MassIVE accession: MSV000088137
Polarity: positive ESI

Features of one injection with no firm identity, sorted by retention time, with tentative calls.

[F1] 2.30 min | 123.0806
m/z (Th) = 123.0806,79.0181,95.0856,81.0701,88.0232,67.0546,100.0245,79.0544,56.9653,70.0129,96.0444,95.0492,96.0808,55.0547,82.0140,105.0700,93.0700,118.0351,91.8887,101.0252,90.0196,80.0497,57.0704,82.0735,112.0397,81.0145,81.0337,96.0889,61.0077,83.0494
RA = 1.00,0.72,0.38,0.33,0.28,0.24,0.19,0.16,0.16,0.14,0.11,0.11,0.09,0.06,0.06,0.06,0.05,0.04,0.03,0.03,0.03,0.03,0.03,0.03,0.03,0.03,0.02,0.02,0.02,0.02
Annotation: Likely formula C8H10O ([M+H]+, ion C8H11O+).
Fragment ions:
  m/z 55.0547 C4H7+ (loss of C4H4O)
  m/z 67.0546 C5H7+ (loss of C3H4O)
  m/z 79.0181 C5H3O+ (loss of C3H8)
  m/z 79.0544 C6H7+ (loss of C2H4O)
  m/z 81.0701 C6H9+ (loss of C2H2O)
  m/z 93.0700 C7H9+ (loss of CH2O)
  m/z 95.0492 C6H7O+ (loss of C2H4)
  m/z 95.0856 C7H11+ (loss of CO)
  m/z 105.0700 C8H9+ (loss of H2O)
  m/z 123.0806 C8H11O+ (precursor)

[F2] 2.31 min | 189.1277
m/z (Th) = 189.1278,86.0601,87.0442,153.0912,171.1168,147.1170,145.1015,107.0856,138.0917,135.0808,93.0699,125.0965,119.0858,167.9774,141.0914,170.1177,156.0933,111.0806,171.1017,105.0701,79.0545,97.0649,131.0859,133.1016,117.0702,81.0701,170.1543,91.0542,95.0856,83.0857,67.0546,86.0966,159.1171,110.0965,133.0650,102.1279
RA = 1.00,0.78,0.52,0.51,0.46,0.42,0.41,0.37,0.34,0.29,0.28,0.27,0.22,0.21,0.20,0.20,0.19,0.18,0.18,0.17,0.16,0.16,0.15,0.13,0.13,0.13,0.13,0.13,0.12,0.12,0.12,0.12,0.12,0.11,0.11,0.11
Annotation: Neutral losses: H2O to 171.1168, CH2O to 159.1171, C2H2O to 147.1170, C6H6 to 111.0806. By mass alone: 171.1168 C13H15+, 159.1171 C12H15+, 147.1170 C11H15+, 145.1015 C11H13+, 135.0808 C9H11O+, 133.1016 C10H13+, 131.0859 C10H11+, 119.0858 C9H11+, 117.0702 C9H9+, 111.0806 C7H11O+, 107.0856 C8H11+, 105.0701 C8H9+, 97.0649 C6H9O+, 95.0856 C7H11+, 93.0699 C7H9+, 91.0542 C7H7+, 83.0857 C6H11+, 81.0701 C6H9+, 79.0545 C6H7+, 67.0546 C5H7+.

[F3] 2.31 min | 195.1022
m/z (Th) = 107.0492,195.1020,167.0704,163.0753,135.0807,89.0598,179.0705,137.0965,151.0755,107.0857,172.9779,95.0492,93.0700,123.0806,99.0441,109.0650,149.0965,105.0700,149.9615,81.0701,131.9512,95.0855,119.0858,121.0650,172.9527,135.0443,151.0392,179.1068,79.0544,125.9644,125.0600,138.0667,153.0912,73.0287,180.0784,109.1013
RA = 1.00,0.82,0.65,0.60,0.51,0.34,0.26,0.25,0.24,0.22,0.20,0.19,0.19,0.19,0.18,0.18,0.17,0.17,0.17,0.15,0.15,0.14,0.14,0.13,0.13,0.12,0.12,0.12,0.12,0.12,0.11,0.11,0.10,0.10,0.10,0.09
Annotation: Likely formula C11H14O3 ([M+H]+, ion C11H15O3+).
Fragment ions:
  m/z 73.0287 C3H5O2+
  m/z 79.0544 C6H7+
  m/z 81.0701 C6H9+
  m/z 93.0700 C7H9+
  m/z 95.0492 C6H7O+
  m/z 95.0855 C7H11+
  m/z 99.0441 C5H7O2+ (loss of C6H8O)
  m/z 105.0700 C8H9+ (loss of C3H6O3)
  m/z 107.0492 C7H7O+ (loss of C4H8O2)
  m/z 107.0857 C8H11+ (loss of C3H4O3)
  m/z 109.0650 C7H9O+ (loss of C4H6O2)
  m/z 109.1013 C8H13+ (loss of C3H2O3)
  m/z 119.0858 C9H11+ (loss of C2H4O3)
  m/z 121.0650 C8H9O+ (loss of C3H6O2)
  m/z 123.0806 C8H11O+ (loss of C3H4O2)
  m/z 125.0600 C7H9O2+ (loss of C4H6O)
  m/z 135.0443 C8H7O2+ (loss of C3H8O)
  m/z 135.0807 C9H11O+ (loss of C2H4O2)
  m/z 137.0965 C9H13O+ (loss of C2H2O2)
  m/z 149.0965 C10H13O+ (loss of CH2O2)
  m/z 151.0392 C8H7O3+ (loss of C3H8)
  m/z 151.0755 C9H11O2+ (loss of C2H4O)
  m/z 153.0912 C9H13O2+ (loss of C2H2O)
  m/z 163.0753 C10H11O2+ (loss of CH4O)
  m/z 167.0704 C9H11O3+ (loss of C2H4)
  m/z 179.0705 C10H11O3+ (loss of CH4)
  m/z 195.1020 C11H15O3+ (precursor)

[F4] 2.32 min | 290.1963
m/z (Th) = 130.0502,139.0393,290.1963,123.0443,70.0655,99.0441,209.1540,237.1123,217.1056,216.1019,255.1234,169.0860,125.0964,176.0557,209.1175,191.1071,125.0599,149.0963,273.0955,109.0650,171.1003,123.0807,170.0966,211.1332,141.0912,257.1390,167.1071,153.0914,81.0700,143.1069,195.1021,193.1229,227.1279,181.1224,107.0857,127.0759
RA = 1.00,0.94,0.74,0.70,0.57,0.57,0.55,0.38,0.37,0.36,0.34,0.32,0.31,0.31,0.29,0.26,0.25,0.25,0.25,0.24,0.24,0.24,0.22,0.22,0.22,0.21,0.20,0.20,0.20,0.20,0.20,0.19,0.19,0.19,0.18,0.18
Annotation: Best ion formula, uncertain: C14H28NO5+.
Fragment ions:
  m/z 70.0655 C4H8N+
  m/z 81.0700 C6H9+
  m/z 99.0441 C5H7O2+
  m/z 107.0857 C8H11+
  m/z 109.0650 C7H9O+
  m/z 123.0443 C7H7O2+
  m/z 123.0807 C8H11O+
  m/z 125.0599 C7H9O2+
  m/z 125.0964 C8H13O+
  m/z 127.0759 C7H11O2+
  m/z 130.0502 C5H8NO3+
  m/z 139.0393 C7H7O3+
  m/z 141.0912 C8H13O2+
  m/z 143.1069 C8H15O2+
  m/z 149.0963 C10H13O+
  m/z 153.0914 C9H13O2+
  m/z 176.0557 C6H10NO5+
  m/z 181.1224 C11H17O2+
  m/z 191.1071 C12H15O2+ (loss of C2H13NO3)
  m/z 193.1229 C12H17O2+ (loss of C2H11NO3)
  m/z 195.1021 C11H15O3+ (loss of C3H13NO2)
  m/z 209.1175 C12H17O3+ (loss of C2H11NO2)
  m/z 209.1540 C13H21O2+ (loss of CH7NO3)
  m/z 211.1332 C12H19O3+ (loss of C2H9NO2)
  m/z 227.1279 C12H19O4+ (loss of C2H9NO)
  m/z 290.1963 C14H28NO5+ (precursor)

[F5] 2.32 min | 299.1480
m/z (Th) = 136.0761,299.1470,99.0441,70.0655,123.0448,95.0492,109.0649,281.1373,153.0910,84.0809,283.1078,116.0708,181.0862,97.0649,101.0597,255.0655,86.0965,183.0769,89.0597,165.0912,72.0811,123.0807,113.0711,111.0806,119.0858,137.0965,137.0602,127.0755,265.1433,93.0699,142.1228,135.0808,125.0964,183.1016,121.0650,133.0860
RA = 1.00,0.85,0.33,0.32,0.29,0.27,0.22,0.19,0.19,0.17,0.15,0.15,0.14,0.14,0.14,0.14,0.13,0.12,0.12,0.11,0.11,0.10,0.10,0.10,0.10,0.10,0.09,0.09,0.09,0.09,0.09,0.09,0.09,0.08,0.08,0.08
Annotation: Neutral losses: H2O to 281.1373, C6H10O4 to 153.0910. By mass alone: 165.0912 C10H13O2+, 142.1228 C8H16NO+, 137.0965 C9H13O+, 137.0602 C8H9O2+, 136.0761 C8H10NO+, 135.0808 C9H11O+, 133.0860 C6H13O3+, 127.0755 C7H11O2+, 125.0964 C8H13O+, 123.0807 C8H11O+, 121.0650 C8H9O+, 119.0858 C9H11+, 116.0708 C5H10NO2+, 113.0711 C5H9N2O+, 111.0806 C7H11O+, 109.0649 C7H9O+, 101.0597 C5H9O2+, 99.0441 C5H7O2+, 97.0649 C6H9O+, 95.0492 C6H7O+, 93.0699 C7H9+, 89.0597 C4H9O2+, 86.0965 C5H12N+, 84.0809 C5H10N+, 72.0811 C4H10N+, 70.0655 C4H8N+.

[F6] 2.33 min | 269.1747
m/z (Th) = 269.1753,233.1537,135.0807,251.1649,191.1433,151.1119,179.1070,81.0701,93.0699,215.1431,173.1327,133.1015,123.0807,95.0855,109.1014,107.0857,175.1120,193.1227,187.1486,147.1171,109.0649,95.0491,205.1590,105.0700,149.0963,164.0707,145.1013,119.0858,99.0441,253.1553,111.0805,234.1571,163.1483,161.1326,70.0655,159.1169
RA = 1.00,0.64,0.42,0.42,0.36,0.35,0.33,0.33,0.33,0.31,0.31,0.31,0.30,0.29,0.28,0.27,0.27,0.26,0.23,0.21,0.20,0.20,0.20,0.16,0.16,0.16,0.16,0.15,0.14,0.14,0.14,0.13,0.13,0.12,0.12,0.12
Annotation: Neutral losses: H2O to 251.1649, 2 H2O to 233.1537, 3 H2O to 215.1431, CH2O2 + H2O to 205.1590. By mass alone: 163.1483 C12H19+, 161.1326 C12H17+, 151.1119 C10H15O+, 149.0963 C10H13O+, 147.1171 C11H15+, 135.0807 C9H11O+, 133.1015 C10H13+, 123.0807 C8H11O+, 119.0858 C9H11+, 111.0805 C7H11O+, 109.1014 C8H13+, 109.0649 C7H9O+, 107.0857 C8H11+, 105.0700 C8H9+, 99.0441 C5H7O2+, 95.0855 C7H11+, 95.0491 C6H7O+, 93.0699 C7H9+, 81.0701 C6H9+, 70.0655 C4H8N+.

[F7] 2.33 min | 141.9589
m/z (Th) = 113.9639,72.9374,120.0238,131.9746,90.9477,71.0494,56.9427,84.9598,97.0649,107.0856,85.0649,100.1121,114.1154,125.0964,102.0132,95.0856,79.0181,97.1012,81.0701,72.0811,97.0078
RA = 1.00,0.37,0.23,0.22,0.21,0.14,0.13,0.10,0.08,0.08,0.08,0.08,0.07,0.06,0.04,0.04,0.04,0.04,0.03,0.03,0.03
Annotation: Reads as inorganic or metal-containing ion.

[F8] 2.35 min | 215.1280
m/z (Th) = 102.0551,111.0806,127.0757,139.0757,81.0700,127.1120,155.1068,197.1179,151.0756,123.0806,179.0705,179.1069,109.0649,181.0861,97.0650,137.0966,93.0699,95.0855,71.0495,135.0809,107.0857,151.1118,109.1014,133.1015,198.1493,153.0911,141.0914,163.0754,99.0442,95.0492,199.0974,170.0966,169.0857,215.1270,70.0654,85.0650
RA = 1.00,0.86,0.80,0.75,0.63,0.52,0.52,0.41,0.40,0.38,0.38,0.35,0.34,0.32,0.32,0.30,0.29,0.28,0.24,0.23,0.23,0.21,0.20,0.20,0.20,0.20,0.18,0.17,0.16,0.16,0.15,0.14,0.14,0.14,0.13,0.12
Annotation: Neutral losses: H2O to 197.1179, 2 H2O to 179.1069, C2H4O2 to 155.1068, CH2O2 + H2O to 151.1118. By mass alone: 170.0966 C12H12N+, 155.1068 C9H15O2+, 151.1118 C10H15O+, 141.0914 C8H13O2+, 139.0757 C8H11O2+, 137.0966 C9H13O+, 127.1120 C8H15O+, 127.0757 C7H11O2+, 123.0806 C8H11O+, 111.0806 C7H11O+, 109.1014 C8H13+, 109.0649 C7H9O+, 107.0857 C8H11+, 99.0442 C5H7O2+, 97.0650 C6H9O+, 95.0855 C7H11+, 95.0492 C6H7O+, 93.0699 C7H9+, 85.0650 C5H9O+, 81.0700 C6H9+, 71.0495 C4H7O+, 70.0654 C4H8N+.

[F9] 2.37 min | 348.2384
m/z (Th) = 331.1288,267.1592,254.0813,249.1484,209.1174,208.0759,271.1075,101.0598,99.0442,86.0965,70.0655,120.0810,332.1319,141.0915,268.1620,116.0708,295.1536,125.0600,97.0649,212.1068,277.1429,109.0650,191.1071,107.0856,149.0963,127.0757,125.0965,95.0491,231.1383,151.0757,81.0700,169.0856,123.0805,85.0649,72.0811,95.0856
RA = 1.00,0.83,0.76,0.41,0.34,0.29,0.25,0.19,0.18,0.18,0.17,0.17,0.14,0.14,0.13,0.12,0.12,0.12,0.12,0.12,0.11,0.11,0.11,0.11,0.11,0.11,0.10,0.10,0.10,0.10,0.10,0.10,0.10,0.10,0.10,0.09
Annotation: By mass alone: 141.0915 C8H13O2+, 127.0757 C7H11O2+, 125.0965 C8H13O+, 125.0600 C7H9O2+, 123.0805 C8H11O+, 120.0810 C8H10N+, 116.0708 C5H10NO2+, 109.0650 C7H9O+, 107.0856 C8H11+, 101.0598 C5H9O2+, 99.0442 C5H7O2+, 97.0649 C6H9O+, 95.0856 C7H11+, 95.0491 C6H7O+, 86.0965 C5H12N+, 85.0649 C5H9O+, 81.0700 C6H9+, 72.0811 C4H10N+, 70.0655 C4H8N+.

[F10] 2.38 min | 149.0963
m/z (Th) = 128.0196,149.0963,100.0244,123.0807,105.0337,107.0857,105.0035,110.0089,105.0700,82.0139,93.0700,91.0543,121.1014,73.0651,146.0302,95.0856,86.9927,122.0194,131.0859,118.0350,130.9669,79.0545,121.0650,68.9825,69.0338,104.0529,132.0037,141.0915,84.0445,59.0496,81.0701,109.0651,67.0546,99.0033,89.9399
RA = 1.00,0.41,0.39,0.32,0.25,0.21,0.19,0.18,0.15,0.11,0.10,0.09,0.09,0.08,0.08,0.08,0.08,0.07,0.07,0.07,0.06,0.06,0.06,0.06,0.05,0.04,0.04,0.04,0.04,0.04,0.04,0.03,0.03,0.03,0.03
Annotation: Best ion formula, uncertain: C10H13O+. Some main peaks are unassigned, so the spectrum may be mixed.

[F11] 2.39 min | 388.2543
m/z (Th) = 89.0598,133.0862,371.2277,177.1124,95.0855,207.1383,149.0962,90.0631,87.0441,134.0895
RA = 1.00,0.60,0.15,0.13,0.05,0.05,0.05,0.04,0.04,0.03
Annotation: Likely Octaethylene glycol, OCCOCCOCCOCCOCCOCCOCCOCCO (C16H34O9, [M+NH4]+). Likely class: Organooxygen compounds.
Fragment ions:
  m/z 89.0598 C4H9O2+ from *CCOCCO
  m/z 95.0855 C7H11+
  m/z 133.0862 C6H13O3+ from *CCOCCOCCO
  m/z 149.0962 C10H13O+
  m/z 177.1124 C8H17O4+ from *CCOCCOCCOCCO
  m/z 207.1383 C13H19O2+
  m/z 371.2277 C16H35O9+ (loss of NH3)
Chance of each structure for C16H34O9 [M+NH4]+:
  Octaethylene glycol, OCCOCCOCCOCCOCCOCCOCCOCCO (88%)
  not listed (12%)

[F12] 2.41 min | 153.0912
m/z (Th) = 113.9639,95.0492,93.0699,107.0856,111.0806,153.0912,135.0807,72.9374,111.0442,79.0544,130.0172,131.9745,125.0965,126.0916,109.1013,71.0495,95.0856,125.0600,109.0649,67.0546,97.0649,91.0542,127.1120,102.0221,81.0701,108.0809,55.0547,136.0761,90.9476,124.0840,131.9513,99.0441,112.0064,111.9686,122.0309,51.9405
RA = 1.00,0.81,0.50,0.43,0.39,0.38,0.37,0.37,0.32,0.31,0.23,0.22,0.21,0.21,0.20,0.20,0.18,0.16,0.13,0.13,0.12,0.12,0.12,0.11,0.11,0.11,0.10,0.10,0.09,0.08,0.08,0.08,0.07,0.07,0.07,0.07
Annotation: Composition C9H13O2+; not identified further.
Fragment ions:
  m/z 55.0547 C4H7+ (loss of C5H6O2)
  m/z 67.0546 C5H7+ (loss of C4H6O2)
  m/z 71.0495 C4H7O+ (loss of C5H6O)
  m/z 79.0544 C6H7+ (loss of C3H6O2)
  m/z 81.0701 C6H9+ (loss of C3H4O2)
  m/z 91.0542 C7H7+ (loss of C2H6O2)
  m/z 93.0699 C7H9+ (loss of C2H4O2)
  m/z 95.0492 C6H7O+ (loss of C3H6O)
  m/z 95.0856 C7H11+ (loss of C2H2O2)
  m/z 97.0649 C6H9O+ (loss of C3H4O)
  m/z 99.0441 C5H7O2+ (loss of C4H6)
  m/z 107.0856 C8H11+ (loss of CH2O2)
  m/z 109.0649 C7H9O+ (loss of C2H4O)
  m/z 109.1013 C8H13+ (loss of CO2)
  m/z 111.0442 C6H7O2+ (loss of C3H6)
  m/z 111.0806 C7H11O+ (loss of C2H2O)
  m/z 125.0600 C7H9O2+ (loss of C2H4)
  m/z 125.0965 C8H13O+ (loss of CO)
  m/z 135.0807 C9H11O+ (loss of H2O)
  m/z 153.0912 C9H13O2+ (precursor)

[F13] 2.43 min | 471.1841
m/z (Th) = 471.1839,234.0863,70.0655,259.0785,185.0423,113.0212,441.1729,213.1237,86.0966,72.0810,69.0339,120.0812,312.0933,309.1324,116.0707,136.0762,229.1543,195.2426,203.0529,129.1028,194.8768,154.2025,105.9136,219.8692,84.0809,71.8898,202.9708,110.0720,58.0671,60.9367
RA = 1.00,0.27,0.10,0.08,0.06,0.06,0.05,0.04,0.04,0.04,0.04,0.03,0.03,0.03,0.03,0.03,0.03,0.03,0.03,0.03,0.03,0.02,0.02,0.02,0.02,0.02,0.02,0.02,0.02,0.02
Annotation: Neutral losses: CH2O to 441.1729, C6H10O5 to 309.1324. By mass alone: 136.0762 C8H10NO+, 129.1028 C6H13N2O+, 120.0812 C8H10N+, 116.0707 C5H10NO2+, 86.0966 C5H12N+, 84.0809 C5H10N+, 72.0810 C4H10N+, 70.0655 C4H8N+, 69.0339 C4H5O+.

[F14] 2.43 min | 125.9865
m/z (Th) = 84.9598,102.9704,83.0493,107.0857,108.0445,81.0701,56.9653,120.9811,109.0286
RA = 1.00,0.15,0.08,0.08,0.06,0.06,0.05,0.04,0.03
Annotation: Probably not a sample metabolite as such: calcium adduct ion, CaC3H4NO2+. This scan alone may not settle the call.

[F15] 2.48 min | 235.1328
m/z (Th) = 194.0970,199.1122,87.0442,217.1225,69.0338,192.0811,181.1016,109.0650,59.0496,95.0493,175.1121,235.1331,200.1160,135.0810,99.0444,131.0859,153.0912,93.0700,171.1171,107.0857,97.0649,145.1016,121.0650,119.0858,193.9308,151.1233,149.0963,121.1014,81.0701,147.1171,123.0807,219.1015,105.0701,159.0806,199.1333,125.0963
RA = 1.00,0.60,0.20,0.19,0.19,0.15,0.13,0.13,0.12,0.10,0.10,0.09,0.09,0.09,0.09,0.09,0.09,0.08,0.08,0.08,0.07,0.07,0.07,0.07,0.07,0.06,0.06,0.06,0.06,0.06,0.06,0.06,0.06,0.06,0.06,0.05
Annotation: Likely formula C14H18O3 ([M+H]+, ion C14H19O3+).
Fragment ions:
  m/z 59.0496 C3H7O+
  m/z 69.0338 C4H5O+
  m/z 81.0701 C6H9+
  m/z 87.0442 C4H7O2+
  m/z 93.0700 C7H9+
  m/z 95.0493 C6H7O+
  m/z 97.0649 C6H9O+
  m/z 99.0444 C5H7O2+
  m/z 105.0701 C8H9+
  m/z 107.0857 C8H11+
  m/z 109.0650 C7H9O+
  m/z 119.0858 C9H11+
  m/z 121.0650 C8H9O+
  m/z 121.1014 C9H13+
  m/z 123.0807 C8H11O+
  m/z 125.0963 C8H13O+
  m/z 131.0859 C10H11+
  m/z 135.0810 C9H11O+
  m/z 145.1016 C11H13+ (loss of C3H6O3)
  m/z 147.1171 C11H15+ (loss of C3H4O3)
  m/z 149.0963 C10H13O+ (loss of C4H6O2)
  m/z 153.0912 C9H13O2+ (loss of C5H6O)
  m/z 159.0806 C11H11O+ (loss of C3H8O2)
  m/z 171.1171 C13H15+ (loss of CH2O2 + H2O)
  m/z 175.1121 C12H15O+ (loss of C2H4O2)
  m/z 181.1016 C14H13+ (loss of 3 H2O)
  m/z 199.1122 C14H15O+ (loss of 2 H2O)
  m/z 217.1225 C14H17O2+ (loss of H2O)
  m/z 219.1015 C13H15O3+ (loss of CH4)
  m/z 235.1331 C14H19O3+ (precursor)
Chance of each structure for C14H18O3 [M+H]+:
  Pterosin C, Cc1cc2c(c(C)c1CCO)C(=O)C(C)C2O (5%)
  O=C1CCC2C(=CC=C3CC(O)C(O)CC32)C1 (5%)
  not listed (90%)

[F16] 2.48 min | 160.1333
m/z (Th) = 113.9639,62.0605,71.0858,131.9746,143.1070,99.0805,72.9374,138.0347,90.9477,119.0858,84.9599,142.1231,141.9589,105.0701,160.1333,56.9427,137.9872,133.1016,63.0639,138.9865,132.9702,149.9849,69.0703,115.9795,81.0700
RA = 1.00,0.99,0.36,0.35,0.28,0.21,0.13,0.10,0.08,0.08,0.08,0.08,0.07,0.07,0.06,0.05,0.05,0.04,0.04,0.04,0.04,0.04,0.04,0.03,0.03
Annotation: Composition C8H18NO2+; not identified further. Likely class: Organonitrogen compounds.
Fragment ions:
  m/z 62.0605 C2H8NO+ (loss of C6H10O)
  m/z 71.0858 C5H11+ (loss of C3H7NO2)
  m/z 99.0805 C6H11O+ (loss of C2H7NO)
  m/z 142.1231 C8H16NO+ (loss of H2O)
  m/z 143.1070 C8H15O2+ (loss of NH3)
  m/z 160.1333 C8H18NO2+ (precursor)
